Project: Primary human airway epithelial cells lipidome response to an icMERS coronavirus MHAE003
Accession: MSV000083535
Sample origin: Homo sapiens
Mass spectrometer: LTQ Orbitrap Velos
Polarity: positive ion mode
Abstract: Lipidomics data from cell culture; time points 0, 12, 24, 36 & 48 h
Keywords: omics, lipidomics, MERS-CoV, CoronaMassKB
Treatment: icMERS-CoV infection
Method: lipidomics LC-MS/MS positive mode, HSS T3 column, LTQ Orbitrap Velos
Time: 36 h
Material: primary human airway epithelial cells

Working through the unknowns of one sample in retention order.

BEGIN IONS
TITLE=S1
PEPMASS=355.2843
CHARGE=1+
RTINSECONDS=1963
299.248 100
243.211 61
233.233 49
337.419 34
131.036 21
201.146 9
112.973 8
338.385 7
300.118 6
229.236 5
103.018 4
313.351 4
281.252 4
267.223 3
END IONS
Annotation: Ion formula probably C21H39O4+. A better scan would help confirm this. Some main peaks are unassigned, so the spectrum may be mixed.

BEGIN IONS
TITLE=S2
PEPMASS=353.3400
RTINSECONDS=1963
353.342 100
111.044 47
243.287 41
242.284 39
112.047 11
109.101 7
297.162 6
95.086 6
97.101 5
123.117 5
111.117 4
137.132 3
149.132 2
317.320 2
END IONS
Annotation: By mass alone: 149.132 C11H17+, 137.132 C10H17+, 123.117 C9H15+, 111.117 C8H15+, 109.101 C8H13+, 97.101 C7H13+, 95.086 C7H11+.

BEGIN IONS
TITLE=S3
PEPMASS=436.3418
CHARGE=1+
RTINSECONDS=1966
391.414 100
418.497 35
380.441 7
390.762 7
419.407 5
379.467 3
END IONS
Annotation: Ion formula probably C26H46NO4+. A better scan would help confirm this. Some main peaks are unassigned, so the spectrum may be mixed.

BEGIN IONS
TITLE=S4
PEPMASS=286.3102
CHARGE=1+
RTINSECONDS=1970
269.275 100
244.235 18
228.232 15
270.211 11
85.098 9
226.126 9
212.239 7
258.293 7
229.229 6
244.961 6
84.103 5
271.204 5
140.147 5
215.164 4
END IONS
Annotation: Ion formula probably C18H40NO+. Some main peaks are unassigned, so the spectrum may be mixed.

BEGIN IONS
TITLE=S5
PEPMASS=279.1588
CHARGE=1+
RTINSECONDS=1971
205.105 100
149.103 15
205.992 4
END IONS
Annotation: The ion is C16H23O4+. A better scan would help confirm this. Some main peaks are unassigned, so the spectrum may be mixed.

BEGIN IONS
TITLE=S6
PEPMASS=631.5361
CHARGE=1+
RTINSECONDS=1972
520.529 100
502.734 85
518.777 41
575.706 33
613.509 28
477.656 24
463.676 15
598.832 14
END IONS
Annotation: Likely inorganic or metal-containing ion. A better scan would help confirm this.

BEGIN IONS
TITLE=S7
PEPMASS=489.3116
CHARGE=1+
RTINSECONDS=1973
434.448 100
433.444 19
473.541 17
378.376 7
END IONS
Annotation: The ion is C29H46O4P+. A better scan would help confirm this. Some main peaks are unassigned, so the spectrum may be mixed.

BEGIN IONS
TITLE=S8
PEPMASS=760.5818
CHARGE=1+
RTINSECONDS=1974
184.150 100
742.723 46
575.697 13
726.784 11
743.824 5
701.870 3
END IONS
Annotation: Ion formula probably C42H83NO8P+. A better scan would help confirm this. Some main peaks are unassigned, so the spectrum may be mixed.

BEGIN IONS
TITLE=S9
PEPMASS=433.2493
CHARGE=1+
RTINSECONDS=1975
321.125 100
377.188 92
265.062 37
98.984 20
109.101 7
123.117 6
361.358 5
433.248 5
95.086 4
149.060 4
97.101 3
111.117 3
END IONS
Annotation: C25H38O4P+; most likely C25H37O4P as [M+H]+. No structure assigned.
Assigned peaks: 433.248 C25H38O4P+ precursor | 377.188 C21H30O4P+ loss of C4H8 | 321.125 C17H22O4P+ | 265.062 C13H14O4P+ | 123.117 C9H15+ | 109.101 C8H13+ | 98.984 H4O4P+ | 95.086 C7H11+

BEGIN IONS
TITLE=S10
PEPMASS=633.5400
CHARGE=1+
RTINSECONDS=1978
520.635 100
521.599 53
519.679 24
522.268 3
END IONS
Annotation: Likely inorganic or metal-containing ion. A better scan would help confirm this.

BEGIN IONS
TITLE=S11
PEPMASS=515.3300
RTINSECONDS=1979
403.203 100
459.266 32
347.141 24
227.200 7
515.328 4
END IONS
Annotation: C31H48O4P+; most likely C31H47O4P as [M+H]+. No structure assigned.
Assigned peaks: 515.328 C31H48O4P+ precursor | 459.266 C27H40O4P+ loss of C4H8 | 403.203 C23H32O4P+ | 347.141 C19H24O4P+

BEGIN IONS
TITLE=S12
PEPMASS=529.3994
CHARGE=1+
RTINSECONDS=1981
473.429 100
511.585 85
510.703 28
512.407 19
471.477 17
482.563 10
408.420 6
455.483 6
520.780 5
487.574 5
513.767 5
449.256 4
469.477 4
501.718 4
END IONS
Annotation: Ion formula probably C32H53N2O4+. This ion alone may not settle the call. Some main peaks are unassigned, so the spectrum may be mixed.

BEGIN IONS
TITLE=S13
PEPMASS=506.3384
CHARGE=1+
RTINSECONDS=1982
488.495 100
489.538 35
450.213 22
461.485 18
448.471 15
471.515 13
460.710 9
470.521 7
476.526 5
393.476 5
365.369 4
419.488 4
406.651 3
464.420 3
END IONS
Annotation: Ion formula probably C29H49NO4P+. This ion alone may not settle the call. Some main peaks are unassigned, so the spectrum may be mixed.

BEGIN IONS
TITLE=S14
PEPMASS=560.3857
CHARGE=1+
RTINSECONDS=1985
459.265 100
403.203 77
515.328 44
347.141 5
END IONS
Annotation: Mass differences fit C2H7N to 515.328. Ranked ion formulas (unconfirmed): C33H55NO4P+, score 0.18.

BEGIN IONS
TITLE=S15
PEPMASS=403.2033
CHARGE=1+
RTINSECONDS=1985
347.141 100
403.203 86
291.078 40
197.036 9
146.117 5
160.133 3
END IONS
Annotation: Ion formula probably C23H32O4P+.
Ranked candidates for C23H31O4P [M+H]+: Cc1cc2c(c(C(C)(C)C)c1)OP(=O)(O)Oc1c(cc(C)cc1C(C)(C)C)C2 (16%) | something else (84%)
Assigned peaks: 403.203 C23H32O4P+ precursor | 347.141 C19H24O4P+ loss of C4H8 | 291.078 C15H16O4P+ | 197.036 C9H10O3P+

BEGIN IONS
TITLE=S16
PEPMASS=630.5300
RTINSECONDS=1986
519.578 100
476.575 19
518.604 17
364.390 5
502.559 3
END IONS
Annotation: Likely inorganic or metal-containing ion. A better scan would help confirm this.

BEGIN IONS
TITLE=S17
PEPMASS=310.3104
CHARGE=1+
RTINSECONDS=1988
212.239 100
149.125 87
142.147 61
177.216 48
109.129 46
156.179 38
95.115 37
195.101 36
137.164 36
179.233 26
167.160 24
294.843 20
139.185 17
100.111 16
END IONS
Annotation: Ion formula probably C20H40NO+. Some main peaks are unassigned, so the spectrum may be mixed.

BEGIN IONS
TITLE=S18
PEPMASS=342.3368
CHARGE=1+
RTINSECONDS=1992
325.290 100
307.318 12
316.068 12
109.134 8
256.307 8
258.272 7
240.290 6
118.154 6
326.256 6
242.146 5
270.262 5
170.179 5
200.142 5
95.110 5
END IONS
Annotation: The ion is C21H44NO2+. A better scan would help confirm this. Some main peaks are unassigned, so the spectrum may be mixed.

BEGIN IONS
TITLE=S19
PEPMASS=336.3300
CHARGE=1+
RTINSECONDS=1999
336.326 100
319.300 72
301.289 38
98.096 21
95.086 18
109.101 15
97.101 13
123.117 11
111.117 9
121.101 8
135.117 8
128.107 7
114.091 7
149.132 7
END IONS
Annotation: By mass alone: 135.117 C10H15+, 123.117 C9H15+, 121.101 C9H13+, 111.117 C8H15+, 109.101 C8H13+, 98.096 C6H12N+, 97.101 C7H13+, 95.086 C7H11+.

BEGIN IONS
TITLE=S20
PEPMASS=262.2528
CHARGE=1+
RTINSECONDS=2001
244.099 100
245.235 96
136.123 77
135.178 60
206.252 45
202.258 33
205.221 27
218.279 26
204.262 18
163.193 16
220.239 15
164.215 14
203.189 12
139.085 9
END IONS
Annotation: Ion formula probably C18H32N+. Some main peaks are unassigned, so the spectrum may be mixed.

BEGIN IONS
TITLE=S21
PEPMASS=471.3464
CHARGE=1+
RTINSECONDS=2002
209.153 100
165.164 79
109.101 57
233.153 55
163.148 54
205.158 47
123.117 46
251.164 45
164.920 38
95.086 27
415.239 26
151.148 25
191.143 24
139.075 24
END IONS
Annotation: C30H47O4+; most likely C30H46O4 as [M+H]+. No structure assigned.
Assigned peaks: 251.164 C15H23O3+ | 233.153 C15H21O2+ | 209.153 C13H21O2+ | 205.158 C14H21O+ | 191.143 C13H19O+ | 165.164 C12H21+ | 163.148 C12H19+ | 151.148 C11H19+ | 139.075 C8H11O2+ | 123.117 C9H15+ | 109.101 C8H13+ | 95.086 C7H11+

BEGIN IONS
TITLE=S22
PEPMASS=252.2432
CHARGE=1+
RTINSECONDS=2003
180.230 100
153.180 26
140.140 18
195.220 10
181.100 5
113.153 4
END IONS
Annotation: Ion formula probably C15H30N3+. A better scan would help confirm this. Some main peaks are unassigned, so the spectrum may be mixed.

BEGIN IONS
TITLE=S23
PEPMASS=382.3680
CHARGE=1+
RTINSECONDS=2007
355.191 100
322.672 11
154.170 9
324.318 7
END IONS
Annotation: Ion formula probably C24H48NO2+. Some main peaks are unassigned, so the spectrum may be mixed.

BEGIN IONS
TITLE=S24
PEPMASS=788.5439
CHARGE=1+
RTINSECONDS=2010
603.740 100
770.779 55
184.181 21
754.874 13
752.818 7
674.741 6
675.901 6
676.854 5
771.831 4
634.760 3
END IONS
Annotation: Ion formula probably C42H79NO10P+. Some main peaks are unassigned, so the spectrum may be mixed.

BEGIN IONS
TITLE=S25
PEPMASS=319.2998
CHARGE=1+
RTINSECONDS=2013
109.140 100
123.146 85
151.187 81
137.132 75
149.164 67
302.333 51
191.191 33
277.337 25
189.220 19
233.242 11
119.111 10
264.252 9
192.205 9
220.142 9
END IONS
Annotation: The ion is C22H39O+. A better scan would help confirm this. Some main peaks are unassigned, so the spectrum may be mixed.

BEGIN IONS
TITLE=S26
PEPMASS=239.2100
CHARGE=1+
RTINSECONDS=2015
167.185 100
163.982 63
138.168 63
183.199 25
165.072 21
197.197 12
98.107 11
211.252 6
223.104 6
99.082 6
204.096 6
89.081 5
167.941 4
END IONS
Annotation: The ion is C14H27N2O+. A better scan would help confirm this. Some main peaks are unassigned, so the spectrum may be mixed.

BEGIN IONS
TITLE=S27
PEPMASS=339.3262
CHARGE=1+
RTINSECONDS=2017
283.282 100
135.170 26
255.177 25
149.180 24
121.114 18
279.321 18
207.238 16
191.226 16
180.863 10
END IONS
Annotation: The ion is C22H43O2+. A better scan would help confirm this. Some main peaks are unassigned, so the spectrum may be mixed.

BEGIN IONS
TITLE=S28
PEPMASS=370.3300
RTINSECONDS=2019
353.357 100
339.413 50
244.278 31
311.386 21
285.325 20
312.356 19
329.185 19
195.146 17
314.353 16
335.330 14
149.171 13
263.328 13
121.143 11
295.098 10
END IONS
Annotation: Ion formula probably C22H44NO3+. A better scan would help confirm this. Some main peaks are unassigned, so the spectrum may be mixed.

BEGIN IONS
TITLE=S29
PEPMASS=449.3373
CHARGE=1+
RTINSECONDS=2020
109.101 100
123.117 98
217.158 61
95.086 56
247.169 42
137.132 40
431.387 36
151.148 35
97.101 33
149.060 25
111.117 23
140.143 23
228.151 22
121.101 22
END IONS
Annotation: By mass alone: 151.148 C11H19+, 140.143 C9H18N+, 137.132 C10H17+, 123.117 C9H15+, 121.101 C9H13+, 111.117 C8H15+, 109.101 C8H13+, 97.101 C7H13+, 95.086 C7H11+. Ranked ion formulas (unconfirmed): C26H45N2O4+, score 0.36.
